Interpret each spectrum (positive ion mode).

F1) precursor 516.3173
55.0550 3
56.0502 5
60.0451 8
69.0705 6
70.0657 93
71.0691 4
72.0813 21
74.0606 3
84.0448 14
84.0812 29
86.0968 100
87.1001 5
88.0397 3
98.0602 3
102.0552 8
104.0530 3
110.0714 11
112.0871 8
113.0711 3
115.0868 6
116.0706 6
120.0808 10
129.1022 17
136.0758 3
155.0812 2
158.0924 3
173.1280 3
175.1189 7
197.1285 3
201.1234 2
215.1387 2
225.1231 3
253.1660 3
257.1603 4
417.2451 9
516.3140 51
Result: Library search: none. Candidate ion formulas, none certain: C27H42N5O5+ (90% of fragment height). Low-mass fragments fit 120.0808 C8H10N+, 116.0706 C5H10NO2+, 115.0868 C5H11N2O+, 112.0871 C5H10N3+, 110.0714 C5H8N3+, 102.0552 C4H8NO2+, 86.0968 C5H12N+, 84.0812 C5H10N+, 84.0448 C4H6NO+, 72.0813 C4H10N+, 70.0657 C4H8N+, 69.0705 C5H9+, 60.0451 C2H6NO+, 56.0502 C3H6N+. Often a marker: 86.0968 (leucine or isoleucine immonium), 84.0812 (lysine or pipecolate immonium), 70.0657 (proline immonium); isomers are possible. Retention time: 136 s.

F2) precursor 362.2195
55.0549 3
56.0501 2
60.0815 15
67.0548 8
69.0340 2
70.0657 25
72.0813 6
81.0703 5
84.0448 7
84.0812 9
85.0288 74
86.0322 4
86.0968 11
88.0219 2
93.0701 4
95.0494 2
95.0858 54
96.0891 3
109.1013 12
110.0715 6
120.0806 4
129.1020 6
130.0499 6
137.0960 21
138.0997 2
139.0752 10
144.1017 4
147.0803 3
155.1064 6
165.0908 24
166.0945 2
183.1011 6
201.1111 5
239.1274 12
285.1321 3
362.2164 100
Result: Likely the lipid CAR 10:1;O3 (C17H31NO7, [M+H]+). Confidence 0.87. Retention time: 131 s.
Peak formulas, by exact mass: 60.0815 C3H10N+ | 67.0548 C5H7+ | 70.0657 C4H8N+ | 72.0813 C4H10N+ | 81.0703 C6H9+ | 84.0448 C4H6NO+ | 84.0812 C5H10N+ | 85.0288 C4H5O2+ | 86.0968 C5H12N+ | 93.0701 C7H9+ | 95.0858 C7H11+ | 109.1013 C8H13+ | 120.0806 C8H10N+ | 130.0499 C5H8NO3+ | 137.0960 C9H13O+ | 139.0752 C8H11O2+ | 144.1017 C7H14NO2+ | 155.1064 C9H15O2+ | 165.0908 C10H13O2+ | 183.1011 C10H15O3+ | 362.2164 precursor

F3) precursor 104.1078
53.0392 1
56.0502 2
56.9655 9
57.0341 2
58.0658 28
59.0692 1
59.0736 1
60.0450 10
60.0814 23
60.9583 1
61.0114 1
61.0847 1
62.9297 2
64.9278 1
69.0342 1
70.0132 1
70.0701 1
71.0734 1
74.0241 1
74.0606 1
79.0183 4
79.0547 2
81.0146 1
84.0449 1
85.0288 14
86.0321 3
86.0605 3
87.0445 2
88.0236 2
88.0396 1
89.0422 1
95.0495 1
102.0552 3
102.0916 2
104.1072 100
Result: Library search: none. No formula scored well. Neutral losses: C2H6O to 58.0658. Low-mass fragments fit 102.0916 C5H12NO+, 60.0814 C3H10N+, 60.0450 C2H6NO+, 58.0658 C3H8N+. Retention time: 129 s.

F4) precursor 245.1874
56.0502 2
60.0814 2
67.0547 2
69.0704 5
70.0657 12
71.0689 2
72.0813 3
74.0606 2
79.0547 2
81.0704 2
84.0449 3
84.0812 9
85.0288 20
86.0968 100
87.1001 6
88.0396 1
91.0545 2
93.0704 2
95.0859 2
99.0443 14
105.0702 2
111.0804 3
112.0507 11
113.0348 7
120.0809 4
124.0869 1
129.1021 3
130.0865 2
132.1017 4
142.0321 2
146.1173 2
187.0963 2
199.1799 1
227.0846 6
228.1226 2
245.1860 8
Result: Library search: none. No formula scored well. Low-mass fragments fit 99.0443 C5H7O2+, 86.0968 C5H12N+, 85.0288 C4H5O2+, 84.0812 C5H10N+, 70.0657 C4H8N+, 69.0704 C5H9+. Often a marker: 86.0968 (leucine or isoleucine immonium), 85.0288 (the acylcarnitine marker); isomers are possible. Retention time: 135 s.

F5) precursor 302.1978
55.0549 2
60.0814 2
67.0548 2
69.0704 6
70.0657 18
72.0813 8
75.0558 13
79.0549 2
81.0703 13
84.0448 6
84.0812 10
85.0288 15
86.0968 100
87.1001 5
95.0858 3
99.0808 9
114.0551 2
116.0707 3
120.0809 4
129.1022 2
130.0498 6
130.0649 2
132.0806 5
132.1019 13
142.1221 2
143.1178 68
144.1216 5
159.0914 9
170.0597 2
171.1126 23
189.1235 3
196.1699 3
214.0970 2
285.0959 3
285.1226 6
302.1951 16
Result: Best ion formula, uncertain: C15H28NO5+. A better scan would help confirm this. Confidence 0.83. Retention time: 137 s.
Candidates for C15H27NO5 [M+H]+, with the chance of each: CC1CCCC(CC(=O)OC(CC(=O)[O-])C[N+](C)(C)C)O1 (in silico) 9% | not listed 91%
Peak formulas, by exact mass: 69.0704 C5H9+ | 70.0657 C4H8N+ | 72.0813 C4H10N+ | 81.0703 C6H9+ | 84.0448 C4H6NO+ | 84.0812 C5H10N+ | 85.0288 C4H5O2+ | 86.0968 C5H12N+ | 99.0808 C6H11O+ | 120.0809 C8H10N+ | 130.0498 C5H8NO3+ | 132.0806 C9H10N+ | 132.1019 C6H14NO2+ | 302.1951 precursor

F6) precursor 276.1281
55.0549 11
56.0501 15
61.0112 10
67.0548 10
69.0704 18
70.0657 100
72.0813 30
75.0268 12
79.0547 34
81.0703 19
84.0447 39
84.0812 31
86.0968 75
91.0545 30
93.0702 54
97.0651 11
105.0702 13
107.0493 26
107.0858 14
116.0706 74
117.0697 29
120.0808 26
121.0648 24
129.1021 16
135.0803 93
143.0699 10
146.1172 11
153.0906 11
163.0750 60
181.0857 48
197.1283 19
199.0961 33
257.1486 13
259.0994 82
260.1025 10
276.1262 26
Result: Best ion formula, uncertain: C12H22NO4S+. Confidence 0.88. Retention time: 135 s.
Peak formulas, by exact mass: 55.0549 C4H7+ | 61.0112 C2H5S+ | 67.0548 C5H7+ | 69.0704 C5H9+ | 75.0268 C3H7S+ | 79.0547 C6H7+ | 81.0703 C6H9+ | 91.0545 C7H7+ | 93.0702 C7H9+ | 97.0651 C6H9O+ | 105.0702 C8H9+ | 107.0493 C7H7O+ | 107.0858 C8H11+ | 117.0697 C9H9+ | 121.0648 C8H9O+ | 135.0803 C9H11O+ | 143.0699 C7H11O3+ | 153.0906 C9H13O2+ | 163.0750 C10H11O2+ | 181.0857 C10H13O3+ loss of C2H9NOS | 199.0961 C10H15O4+ loss of C2H7NS | 259.0994 C12H19O4S+ loss of NH3 | 276.1262 precursor

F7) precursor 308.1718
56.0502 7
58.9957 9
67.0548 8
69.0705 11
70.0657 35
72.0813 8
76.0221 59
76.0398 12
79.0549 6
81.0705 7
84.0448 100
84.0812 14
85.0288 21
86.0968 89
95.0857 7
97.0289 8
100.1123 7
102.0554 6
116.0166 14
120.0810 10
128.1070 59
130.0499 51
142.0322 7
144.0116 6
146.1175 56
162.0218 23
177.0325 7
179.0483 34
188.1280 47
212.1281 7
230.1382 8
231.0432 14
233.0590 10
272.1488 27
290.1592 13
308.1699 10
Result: Best ion formula, uncertain: C14H22N5O3+. This spectrum alone may not be enough to confirm it. Confidence 0.65. Retention time: 138 s.
Peak formulas, by exact mass: 56.0502 C3H6N+ | 67.0548 C5H7+ | 69.0705 C5H9+ | 70.0657 C4H8N+ | 72.0813 C4H10N+ | 76.0398 C2H6NO2+ | 79.0549 C6H7+ | 81.0705 C6H9+ | 84.0448 C4H6NO+ | 84.0812 C5H10N+ | 85.0288 C4H5O2+ | 86.0968 C5H12N+ | 95.0857 C7H11+ | 97.0289 C5H5O2+ | 100.1123 C6H14N+ | 102.0554 C4H8NO2+ | 120.0810 C8H10N+ | 128.1070 C7H14NO+ | 130.0499 C5H8NO3+ | 146.1175 C7H16NO2+ | 188.1280 C9H18NO3+ | 212.1281 C11H18NO3+ loss of C3H4N4 | 308.1699 precursor

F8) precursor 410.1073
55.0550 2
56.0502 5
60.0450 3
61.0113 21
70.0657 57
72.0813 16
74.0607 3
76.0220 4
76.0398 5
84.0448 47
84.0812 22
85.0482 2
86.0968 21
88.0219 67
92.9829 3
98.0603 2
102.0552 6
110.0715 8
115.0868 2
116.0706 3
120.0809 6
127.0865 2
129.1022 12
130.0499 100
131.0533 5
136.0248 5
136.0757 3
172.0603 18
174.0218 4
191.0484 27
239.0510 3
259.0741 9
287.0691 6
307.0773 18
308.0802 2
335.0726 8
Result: Likely formula C14H23N3O7S2 ([M+H]+, ion C14H24N3O7S2+). Confidence 0.83. Retention time: 131 s.
Candidates for C14H23N3O7S2 [M+H]+, with the chance of each: CSCSCC(NC(=O)CCC(NC(C)=O)C(=O)O)C(=O)NCC(=O)O (in silico) 13% | CSCSCC(NC(=O)C(CCC(=O)O)NC(C)=O)C(=O)NCC(=O)O 8% | CSSCCC(NC(=O)CCC(NC(C)=O)C(=O)O)C(=O)NCC(=O)O (in silico) 3% | not listed 76%
Peak formulas, by exact mass: 56.0502 C3H6N+ | 61.0113 C2H5S+ | 70.0657 C4H8N+ | 72.0813 C4H10N+ | 76.0398 C2H6NO2+ | 84.0448 C4H6NO+ | 84.0812 C5H10N+ | 86.0968 C5H12N+ | 88.0219 C3H6NS+ | 102.0552 C4H8NO2+ | 110.0715 C5H8N3+ | 120.0809 C8H10N+ | 129.1022 C6H13N2O+ | 130.0499 C5H8NO3+ | 172.0603 C7H10NO4+ | 174.0218 C6H8NO3S+ | 191.0484 C6H11N2O3S+ | 259.0741 C10H15N2O4S+ | 287.0691 C11H15N2O5S+ | 307.0773 C11H19N2O4S2+ | 335.0726 C12H19N2O5S2+ loss of C2H5NO2

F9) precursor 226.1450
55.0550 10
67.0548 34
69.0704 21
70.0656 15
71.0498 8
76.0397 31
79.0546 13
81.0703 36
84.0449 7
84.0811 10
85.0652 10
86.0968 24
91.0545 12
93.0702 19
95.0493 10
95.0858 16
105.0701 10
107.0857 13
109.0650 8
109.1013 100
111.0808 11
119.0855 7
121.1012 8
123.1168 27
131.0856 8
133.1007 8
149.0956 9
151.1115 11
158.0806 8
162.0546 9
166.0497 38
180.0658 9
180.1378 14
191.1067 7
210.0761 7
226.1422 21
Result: Best ion formula, uncertain: C12H20NO3+. Class: Carboxylic acids and derivatives. A better scan would help confirm this. Confidence 0.88. Retention time: 138 s.
Peak formulas, by exact mass: 55.0550 C4H7+ | 67.0548 C5H7+ | 69.0704 C5H9+ | 70.0656 C4H8N+ | 71.0498 C4H7O+ | 76.0397 C2H6NO2+ | 79.0546 C6H7+ | 81.0703 C6H9+ | 84.0449 C4H6NO+ | 84.0811 C5H10N+ | 85.0652 C5H9O+ | 86.0968 C5H12N+ | 91.0545 C7H7+ | 93.0702 C7H9+ | 95.0493 C6H7O+ | 95.0858 C7H11+ | 105.0701 C8H9+ | 107.0857 C8H11+ | 109.0650 C7H9O+ | 109.1013 C8H13+ | 111.0808 C7H11O+ | 119.0855 C9H11+ | 121.1012 C9H13+ | 123.1168 C9H15+ | 131.0856 C10H11+ loss of C2H9NO3 | 133.1007 C10H13+ loss of C2H7NO3 | 149.0956 C10H13O+ loss of C2H7NO2 | 151.1115 C10H15O+ loss of C2H5NO2 | 158.0806 C7H12NO3+ loss of C5H8 | 180.1378 C11H18NO+ loss of CH2O2 | 191.1067 C12H15O2+ loss of H2O + NH3 | 226.1422 precursor

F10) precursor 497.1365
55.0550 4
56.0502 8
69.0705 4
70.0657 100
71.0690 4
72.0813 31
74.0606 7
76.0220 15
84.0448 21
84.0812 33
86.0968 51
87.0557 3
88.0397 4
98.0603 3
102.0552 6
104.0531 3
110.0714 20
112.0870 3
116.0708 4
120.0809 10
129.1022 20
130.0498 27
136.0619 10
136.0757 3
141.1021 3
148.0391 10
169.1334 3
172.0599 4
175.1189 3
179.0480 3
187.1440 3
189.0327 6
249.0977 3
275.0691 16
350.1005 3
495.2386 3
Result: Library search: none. No formula scored well. Low-mass fragments fit 130.0498 C5H8NO3+, 120.0809 C8H10N+, 110.0714 C5H8N3+, 102.0552 C4H8NO2+, 86.0968 C5H12N+, 84.0812 C5H10N+, 84.0448 C4H6NO+, 74.0606 C3H8NO+, 72.0813 C4H10N+, 70.0657 C4H8N+, 56.0502 C3H6N+. Often a marker: 110.0714 (histidine immonium), 86.0968 (leucine or isoleucine immonium), 84.0812 (lysine or pipecolate immonium); isomers are possible. Retention time: 137 s.

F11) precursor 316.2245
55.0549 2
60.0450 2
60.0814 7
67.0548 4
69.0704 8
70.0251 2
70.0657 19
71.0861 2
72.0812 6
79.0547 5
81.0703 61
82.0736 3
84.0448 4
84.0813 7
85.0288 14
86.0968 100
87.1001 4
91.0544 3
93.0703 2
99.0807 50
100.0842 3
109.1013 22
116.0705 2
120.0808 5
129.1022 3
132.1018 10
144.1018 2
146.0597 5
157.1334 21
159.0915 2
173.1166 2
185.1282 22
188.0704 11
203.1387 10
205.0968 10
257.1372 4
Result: Likely formula C15H29N3O4 ([M+H]+, ion C15H30N3O4+). A better scan would help confirm this. Confidence 0.85. Retention time: 138 s.
Peak formulas, by exact mass: 60.0814 C3H10N+ | 69.0704 C5H9+ | 70.0657 C4H8N+ | 72.0812 C4H10N+ | 79.0547 C6H7+ | 81.0703 C6H9+ | 84.0813 C5H10N+ | 85.0288 C4H5O2+ | 86.0968 C5H12N+ | 99.0807 C6H11O+ | 109.1013 C8H13+ | 120.0808 C8H10N+ | 132.1018 C6H14NO2+ | 146.0597 C9H8NO+ | 157.1334 C8H17N2O+ | 185.1282 C9H17N2O2+ | 203.1387 C9H19N2O3+

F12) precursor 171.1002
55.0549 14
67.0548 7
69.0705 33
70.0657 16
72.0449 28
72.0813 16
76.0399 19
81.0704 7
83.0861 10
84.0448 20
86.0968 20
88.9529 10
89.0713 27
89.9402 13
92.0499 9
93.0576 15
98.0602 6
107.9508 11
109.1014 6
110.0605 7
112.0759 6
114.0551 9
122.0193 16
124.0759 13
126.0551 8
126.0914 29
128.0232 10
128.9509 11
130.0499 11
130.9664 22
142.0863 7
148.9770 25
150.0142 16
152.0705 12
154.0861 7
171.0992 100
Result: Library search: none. No formula scored well. Low-mass fragments fit 124.0759 C7H10NO+, 114.0551 C5H8NO2+, 112.0759 C6H10NO+, 110.0605 C6H8NO+, 109.1014 C8H13+, 98.0602 C5H8NO+, 83.0861 C6H11+, 81.0704 C6H9+, 69.0705 C5H9+, 67.0548 C5H7+. Retention time: 132 s.

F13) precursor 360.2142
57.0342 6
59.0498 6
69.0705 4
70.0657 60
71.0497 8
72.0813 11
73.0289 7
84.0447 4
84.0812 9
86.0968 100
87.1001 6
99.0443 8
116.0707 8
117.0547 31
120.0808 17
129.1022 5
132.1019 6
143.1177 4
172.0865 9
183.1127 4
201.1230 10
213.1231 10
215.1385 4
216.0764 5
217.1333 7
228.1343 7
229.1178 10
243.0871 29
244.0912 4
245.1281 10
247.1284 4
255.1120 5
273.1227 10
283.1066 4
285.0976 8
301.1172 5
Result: Likely formula C16H29N3O6 ([M+H]+, ion C16H30N3O6+). A better scan would help confirm this. Confidence 0.89. Retention time: 139 s.
Peak formulas, by exact mass: 57.0342 C3H5O+ | 59.0498 C3H7O+ | 69.0705 C5H9+ | 70.0657 C4H8N+ | 71.0497 C4H7O+ | 72.0813 C4H10N+ | 73.0289 C3H5O2+ | 84.0812 C5H10N+ | 86.0968 C5H12N+ | 99.0443 C5H7O2+ | 116.0707 C5H10NO2+ | 117.0547 C5H9O3+ | 120.0808 C8H10N+ | 129.1022 C6H13N2O+ | 132.1019 C6H14NO2+ | 172.0865 C10H10N3+ | 183.1127 C9H15N2O2+ | 201.1230 C9H17N2O3+ | 213.1231 C10H17N2O3+ | 217.1333 C13H17N2O+ | 228.1343 C10H18N3O3+ | 229.1178 C10H17N2O4+ | 243.0871 C11H15O6+ | 245.1281 C14H17N2O2+ | 247.1284 C10H19N2O5+

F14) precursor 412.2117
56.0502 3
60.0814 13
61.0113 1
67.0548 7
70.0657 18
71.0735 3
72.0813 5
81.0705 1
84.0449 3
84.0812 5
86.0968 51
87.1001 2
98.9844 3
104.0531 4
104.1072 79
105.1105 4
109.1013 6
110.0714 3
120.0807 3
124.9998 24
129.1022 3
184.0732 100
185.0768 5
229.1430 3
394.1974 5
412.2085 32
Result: A weak lead: LPC 9:1;O, C17H34NO8P, [M+H]+. Confidence 0.75. Retention time: 137 s.
Peak formulas, by exact mass: 60.0814 C3H10N+ | 67.0548 C5H7+ | 70.0657 C4H8N+ | 72.0813 C4H10N+ | 84.0812 C5H10N+ | 86.0968 C5H12N+ | 104.1072 C5H14NO+ | 109.1013 C8H13+ | 124.9998 C2H6O4P+ | 184.0732 C5H15NO4P+ | 412.2085 precursor

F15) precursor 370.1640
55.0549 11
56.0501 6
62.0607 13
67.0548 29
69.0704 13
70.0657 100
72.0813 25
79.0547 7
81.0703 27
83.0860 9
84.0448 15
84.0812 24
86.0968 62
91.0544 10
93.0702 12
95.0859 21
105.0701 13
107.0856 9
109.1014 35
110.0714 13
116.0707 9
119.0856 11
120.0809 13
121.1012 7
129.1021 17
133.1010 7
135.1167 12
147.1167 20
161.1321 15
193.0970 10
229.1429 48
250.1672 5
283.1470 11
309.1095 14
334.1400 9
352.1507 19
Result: A weak lead: LPE 9:1;O, C14H28NO8P, [M+H]+. A better scan would help confirm this. Confidence 0.82. Retention time: 138 s.
Peak formulas, by exact mass: 55.0549 C4H7+ | 56.0501 C3H6N+ | 62.0607 C2H8NO+ | 67.0548 C5H7+ | 69.0704 C5H9+ | 70.0657 C4H8N+ | 72.0813 C4H10N+ | 79.0547 C6H7+ | 81.0703 C6H9+ | 83.0860 C6H11+ | 84.0448 C4H6NO+ | 84.0812 C5H10N+ | 86.0968 C5H12N+ | 91.0544 C7H7+ | 93.0702 C7H9+ | 95.0859 C7H11+ | 105.0701 C8H9+ | 107.0856 C8H11+ | 109.1014 C8H13+ | 116.0707 C5H10NO2+ | 119.0856 C9H11+ | 120.0809 C8H10N+ | 121.1012 C9H13+ | 133.1010 C10H13+ | 135.1167 C10H15+ | 147.1167 C11H15+ | 161.1321 C12H17+ | 229.1429 C12H21O4+ | 309.1095 C12H22O7P+ loss of C2H7NO

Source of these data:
Source: Mus musculus
Acquired on: Q Exactive Plus
Method: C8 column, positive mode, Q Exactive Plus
Strain: C3H/HeJ
Treatment: infected, carnitine
Time: 17 days after infection
Health: acute Chagas disease
Material: liver
Title: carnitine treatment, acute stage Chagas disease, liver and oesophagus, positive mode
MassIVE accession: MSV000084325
